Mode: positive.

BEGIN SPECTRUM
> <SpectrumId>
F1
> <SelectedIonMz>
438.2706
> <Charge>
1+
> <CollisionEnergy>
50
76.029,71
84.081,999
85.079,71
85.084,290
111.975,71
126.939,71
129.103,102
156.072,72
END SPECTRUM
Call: C21H36N5O5+; most likely C21H35N5O5 as [M+H]+. No structure assigned. A better scan would help confirm this. RT = 1043 s.
Ranked candidates for C21H35N5O5 [M+H]+: Lysyl-tyrosyl-lysine acetate, NCCCCC(N)C(=O)NC(Cc1ccc(O)cc1)C(=O)NC(CCCCN)C(=O)O, p=0.25 | Lys-Lys-Tyr, NCCCCC(N)C(=O)NC(CCCCN)C(=O)NC(Cc1ccc(O)cc1)C(=O)O, p=0.22 | something else, p=0.53
Peak assignments: m/z 84.081 C5H10N+ | m/z 129.103 C6H13N2O+

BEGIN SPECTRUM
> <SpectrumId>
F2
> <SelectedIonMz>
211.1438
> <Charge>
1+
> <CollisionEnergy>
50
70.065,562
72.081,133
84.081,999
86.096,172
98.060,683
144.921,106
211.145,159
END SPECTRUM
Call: C11H19N2O2+; most likely C11H18N2O2 as [M+H]+. No structure assigned. The spectrum may be mixed. RT = 1044 s.
Peak assignments: m/z 70.065 C4H8N+ | m/z 72.081 C4H10N+ | m/z 84.081 C5H10N+ | m/z 86.096 C5H12N+ | m/z 98.060 C5H8NO+ | m/z 211.145 C11H19N2O2+ precursor

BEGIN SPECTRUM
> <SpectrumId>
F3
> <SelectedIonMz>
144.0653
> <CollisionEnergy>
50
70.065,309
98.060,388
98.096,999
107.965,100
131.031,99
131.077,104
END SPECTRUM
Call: C6H10NO3+; most likely C6H9NO3 as [M+H]+. No structure assigned. Much of the strong signal is not assigned to this ion. The spectrum may be mixed. RT = 1044 s

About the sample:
Organism: Escherichia coli
MS platform: Thermo Orbitrap Exploris 240
Strain: clinical isolate
Dose: 4x MIC
Time: 4 h
Material: culture supernatant
Study: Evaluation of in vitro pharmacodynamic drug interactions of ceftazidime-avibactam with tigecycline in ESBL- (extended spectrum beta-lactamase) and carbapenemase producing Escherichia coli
